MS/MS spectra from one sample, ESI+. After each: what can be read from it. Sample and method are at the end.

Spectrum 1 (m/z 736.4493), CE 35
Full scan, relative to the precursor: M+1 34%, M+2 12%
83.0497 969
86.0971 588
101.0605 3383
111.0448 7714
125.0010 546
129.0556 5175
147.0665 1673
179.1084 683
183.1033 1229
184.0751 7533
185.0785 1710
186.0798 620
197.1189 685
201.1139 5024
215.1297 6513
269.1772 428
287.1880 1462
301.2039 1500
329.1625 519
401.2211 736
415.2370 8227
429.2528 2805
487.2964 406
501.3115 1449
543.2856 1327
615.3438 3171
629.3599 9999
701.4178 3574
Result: By mass alone: 147.0665 C7H7N4+, 83.0497 C5H7O+. No formula scored well. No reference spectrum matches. RT 499 s.

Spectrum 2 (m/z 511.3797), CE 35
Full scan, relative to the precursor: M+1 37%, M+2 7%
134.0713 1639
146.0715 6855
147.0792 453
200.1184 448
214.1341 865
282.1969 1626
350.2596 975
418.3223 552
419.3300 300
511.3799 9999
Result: By mass alone: 146.0715 C8H8N3+, 134.0713 C7H8N3+. Candidate ion formulas, none certain: C34H47N4+ (100% of fragment height). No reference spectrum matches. RT 526 s.

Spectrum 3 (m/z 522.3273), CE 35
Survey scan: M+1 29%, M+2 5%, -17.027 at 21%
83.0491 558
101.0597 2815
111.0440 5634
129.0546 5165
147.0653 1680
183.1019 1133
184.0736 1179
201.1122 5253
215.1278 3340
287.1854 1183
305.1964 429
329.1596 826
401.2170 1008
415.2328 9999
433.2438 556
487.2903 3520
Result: Ion C25H48NO10+, likely [M+NH4]+ of C25H44O10; structure open. Confidence 0.95. RT 450 s.
Peaks: 487.2903 C25H43O9+ loss of H2O + NH3 | 433.2438 C21H37O9+ loss of C4H11NO | 305.1964 C15H29O6+ | 287.1854 C15H27O5+ | 215.1278 C11H19O4+ | 201.1122 C10H17O4+ | 184.0736 C9H12O4+• | 183.1019 C10H15O3+ | 147.0653 C6H11O4+ | 129.0546 C6H9O3+ | 111.0440 C6H7O2+ | 101.0597 C5H9O2+ | 83.0491 C5H7O+

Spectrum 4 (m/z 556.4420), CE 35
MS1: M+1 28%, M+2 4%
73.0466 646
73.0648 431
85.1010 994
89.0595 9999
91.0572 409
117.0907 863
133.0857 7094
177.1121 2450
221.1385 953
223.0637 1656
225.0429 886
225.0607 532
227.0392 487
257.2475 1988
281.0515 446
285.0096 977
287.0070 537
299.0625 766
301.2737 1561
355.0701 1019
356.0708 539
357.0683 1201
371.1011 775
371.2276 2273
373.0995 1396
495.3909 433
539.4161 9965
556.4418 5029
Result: Tentatively Octaethylene glycol monododecyl ether, CCCCCCCCCCCCOCCOCCOCCOCCOCCOCCOCCOCCO or a related isomer (C28H58O9, [M+NH4]+). Likely class: Organooxygen compounds. Confidence 0.57. RT 581 s.
Ranked candidates for C28H58O9 [M+NH4]+: Octaethylene glycol monododecyl ether, CCCCCCCCCCCCOCCOCCOCCOCCOCCOCCOCCOCCO (0.57) | other (0.43)
Peaks: 556.4418 precursor | 539.4161 C28H59O9+ loss of NH3 | 371.2276 C16H35O9+ | 301.2737 C18H37O3+ | 257.2475 C16H33O2+ | 225.0607 C7H13O8+ | 221.1385 C10H21O5+ | 177.1121 C8H17O4+ | 133.0857 C6H13O3+ | 117.0907 C6H13O2+ | 89.0595 C4H9O2+ | 85.1010 C6H13+ | 73.0648 C4H9O+

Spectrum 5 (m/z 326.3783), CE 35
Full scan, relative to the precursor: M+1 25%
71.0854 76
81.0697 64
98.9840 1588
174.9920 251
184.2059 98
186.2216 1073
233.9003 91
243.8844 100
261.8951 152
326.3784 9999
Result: Composition C22H48N+; not identified further. RT 505 s.

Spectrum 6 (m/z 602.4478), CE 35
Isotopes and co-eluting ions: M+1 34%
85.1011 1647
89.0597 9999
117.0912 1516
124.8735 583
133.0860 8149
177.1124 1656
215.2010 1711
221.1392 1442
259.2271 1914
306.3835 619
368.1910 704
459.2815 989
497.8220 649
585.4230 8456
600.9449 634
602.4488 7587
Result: [M+NH4]+ of C29H60O11; best candidate, uncertain: CCCCCCCCCOCCOCCOCCOCCOCCOCCOCCOCCOCCOCCO. Likely class: Organooxygen compounds. Confidence 0.64. RT 515 s.
Ranked candidates for C29H60O11 [M+NH4]+: CCCCCCCCCOCCOCCOCCOCCOCCOCCOCCOCCOCCOCCO (0.64) | other (0.36)
Peaks: 602.4488 precursor | 459.2815 C20H43O11+ | 259.2271 C15H31O3+ | 221.1392 C10H21O5+ | 215.2010 C13H27O2+ | 177.1124 C8H17O4+ | 133.0860 C6H13O3+ | 117.0912 C6H13O2+ | 89.0597 C4H9O2+ | 85.1011 C6H13+

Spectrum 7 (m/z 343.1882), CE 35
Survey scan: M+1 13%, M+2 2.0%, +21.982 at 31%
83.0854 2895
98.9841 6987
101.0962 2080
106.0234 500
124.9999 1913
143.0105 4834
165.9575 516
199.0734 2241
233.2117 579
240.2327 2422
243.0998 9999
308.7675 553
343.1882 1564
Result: [M+H]+ of C14H31O7P; best candidate, uncertain: bis(2-butoxyethyl) 2-hydroxyethyl phosphate, CCCCOCCOP(=O)(OCCO)OCCOCCCC. Likely class: Organic phosphoric acids and derivatives. Confidence 0.62. RT 448 s.
Ranked candidates for C14H31O7P [M+H]+: bis(2-butoxyethyl) 2-hydroxyethyl phosphate, CCCCOCCOP(=O)(OCCO)OCCOCCCC (0.62) | CCCCOCCOCCOP(=O)(O)OCCOCCCC (in silico) (0.05) | other (0.33)
Peaks: 343.1882 precursor | 243.0998 C8H20O6P+ | 233.2117 C13H29O3+ | 199.0734 C6H16O5P+ | 143.0105 C2H8O5P+ | 124.9999 C2H6O4P+ | 101.0962 C6H13O+ | 98.9841 H4O4P+ | 83.0854 C6H11+

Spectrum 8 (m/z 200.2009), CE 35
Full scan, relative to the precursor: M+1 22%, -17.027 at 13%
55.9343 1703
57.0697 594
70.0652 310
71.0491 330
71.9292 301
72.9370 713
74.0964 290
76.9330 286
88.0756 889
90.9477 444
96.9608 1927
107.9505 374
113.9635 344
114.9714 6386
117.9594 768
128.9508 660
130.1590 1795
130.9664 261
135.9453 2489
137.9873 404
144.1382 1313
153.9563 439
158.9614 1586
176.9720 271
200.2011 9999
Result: Ion C12H26NO+, likely [M+H]+ of C12H25NO; structure open. Some main peaks are unassigned, so the spectrum may be mixed. RT 511 s.

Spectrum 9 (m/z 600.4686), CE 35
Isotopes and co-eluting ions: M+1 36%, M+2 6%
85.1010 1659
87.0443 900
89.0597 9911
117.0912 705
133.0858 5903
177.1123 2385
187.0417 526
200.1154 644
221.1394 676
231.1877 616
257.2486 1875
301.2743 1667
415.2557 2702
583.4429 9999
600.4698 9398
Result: Likely Polidocanol, CCCCCCCCCCCCOCCOCCOCCOCCOCCOCCOCCOCCOCCO or a close isomer (C30H62O10, [M+NH4]+). Likely class: Organooxygen compounds. Confidence 0.81. RT 580 s.
Ranked candidates for C30H62O10 [M+NH4]+: Polidocanol, CCCCCCCCCCCCOCCOCCOCCOCCOCCOCCOCCOCCOCCO (0.81) | other (0.19)
Peaks: 600.4698 precursor | 583.4429 C30H63O10+ loss of NH3 | 301.2743 C18H37O3+ | 177.1123 C8H17O4+ | 133.0858 C6H13O3+ | 117.0912 C6H13O2+ | 89.0597 C4H9O2+ | 87.0443 C4H7O2+ | 85.1010 C6H13+

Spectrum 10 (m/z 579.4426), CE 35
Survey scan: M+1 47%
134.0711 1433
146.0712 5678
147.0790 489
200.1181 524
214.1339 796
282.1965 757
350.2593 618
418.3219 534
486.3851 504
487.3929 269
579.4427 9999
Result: By mass alone: 146.0712 C8H8N3+, 134.0711 C7H8N3+. Candidate ion formulas, none certain: C39H55N4+ (100% of fragment height). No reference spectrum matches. RT 550 s.

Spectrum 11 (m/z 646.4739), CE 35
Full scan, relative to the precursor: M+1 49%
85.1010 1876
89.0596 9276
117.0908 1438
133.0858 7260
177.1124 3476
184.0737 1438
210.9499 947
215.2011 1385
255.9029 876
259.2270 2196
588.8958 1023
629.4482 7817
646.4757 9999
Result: [M+NH4]+ of C31H64O12; best candidate, uncertain: CCCCCCCCCOCCOCCOCCOCCOCCOCCOCCOCCOCCOCCOCCO. Confidence 0.50. RT 515 s.
Ranked candidates for C31H64O12 [M+NH4]+: CCCCCCCCCOCCOCCOCCOCCOCCOCCOCCOCCOCCOCCOCCO (0.50) | other (0.50)
Peaks: 646.4757 precursor | 629.4482 C31H65O12+ loss of NH3 | 259.2270 C15H31O3+ | 215.2011 C13H27O2+ | 184.0737 C9H12O4+• | 177.1124 C8H17O4+ | 133.0858 C6H13O3+ | 117.0908 C6H13O2+ | 89.0596 C4H9O2+ | 85.1010 C6H13+

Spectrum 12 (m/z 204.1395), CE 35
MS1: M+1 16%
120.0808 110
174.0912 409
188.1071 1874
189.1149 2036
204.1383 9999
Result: Ion C13H18NO+, likely [M+H]+ of C13H17NO; structure open. Confidence 0.86. RT 531 s.
Peaks: 204.1383 precursor | 189.1149 C12H15NO+• | 188.1071 C12H14NO+ loss of CH4 | 174.0912 C11H12NO+ loss of C2H6 | 120.0808 C8H10N+ loss of C5H8O

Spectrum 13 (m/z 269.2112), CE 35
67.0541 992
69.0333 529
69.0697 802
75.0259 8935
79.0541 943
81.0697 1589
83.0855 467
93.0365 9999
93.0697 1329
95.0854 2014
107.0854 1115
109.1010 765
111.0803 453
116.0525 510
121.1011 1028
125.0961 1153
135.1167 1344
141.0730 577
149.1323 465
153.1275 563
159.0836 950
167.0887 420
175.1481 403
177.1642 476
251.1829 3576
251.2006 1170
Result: Best ion formula, uncertain: C16H29O3+. The call may need more than this one scan. Some main peaks are unassigned, so the spectrum may be mixed. The spectrum may be mixed. RT 446 s.

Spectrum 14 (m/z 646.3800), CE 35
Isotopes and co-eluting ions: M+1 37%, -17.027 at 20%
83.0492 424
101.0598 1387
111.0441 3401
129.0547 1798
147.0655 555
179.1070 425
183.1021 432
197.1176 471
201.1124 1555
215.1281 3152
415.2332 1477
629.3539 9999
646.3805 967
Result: Losses from the precursor: NH3 to 629.3539. Candidate ion formulas, none certain: C32H56NO12+ (96% of fragment height). The first would be C32H52O12 as [M+NH4]+. Under C32H56NO12+: peaks explained: 629.3539 C32H53O12+, 415.2332 C21H35O8+, 215.1281 C11H19O4+, 201.1124 C10H17O4+, 197.1176 C11H17O3+, 183.1021 C10H15O3+, 179.1070 C11H15O2+, 147.0655 C6H11O4+, 129.0547 C6H9O3+, 111.0441 C6H7O2+, 101.0598 C5H9O2+, 83.0492 C5H7O+. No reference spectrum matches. RT 546 s.

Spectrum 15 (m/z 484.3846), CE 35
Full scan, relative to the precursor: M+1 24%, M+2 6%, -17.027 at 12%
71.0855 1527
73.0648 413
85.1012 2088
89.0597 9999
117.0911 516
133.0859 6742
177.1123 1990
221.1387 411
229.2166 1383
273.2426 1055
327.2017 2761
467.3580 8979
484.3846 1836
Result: Tentatively CCCCCCCCCCOCCOCCOCCOCCOCCOCCOCCO or a related isomer (C24H50O8, [M+NH4]+). Likely class: Organooxygen compounds. Confidence 0.53. RT 540 s.
Ranked candidates for C24H50O8 [M+NH4]+: CCCCCCCCCCOCCOCCOCCOCCOCCOCCOCCO (0.39) | other (0.61)
Peaks: 484.3846 precursor | 467.3580 C24H51O8+ loss of NH3 | 327.2017 C14H31O8+ | 229.2166 C14H29O2+ | 221.1387 C10H21O5+ | 177.1123 C8H17O4+ | 133.0859 C6H13O3+ | 117.0911 C6H13O2+ | 89.0597 C4H9O2+ | 85.1012 C6H13+ | 73.0648 C4H9O+ | 71.0855 C5H11+

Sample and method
Organism: Homo sapiens
Instrument: Thermo Orbitrap Fusion Lumos Tribrid
Study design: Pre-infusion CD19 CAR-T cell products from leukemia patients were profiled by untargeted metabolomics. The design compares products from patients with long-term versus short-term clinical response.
This injection: method: reversed-phase positive mode; clinical group: leukemia; material: pre-infusion CD19 CAR-T cells; sample source: CAR-T cells; outcome: Short term responders
Title: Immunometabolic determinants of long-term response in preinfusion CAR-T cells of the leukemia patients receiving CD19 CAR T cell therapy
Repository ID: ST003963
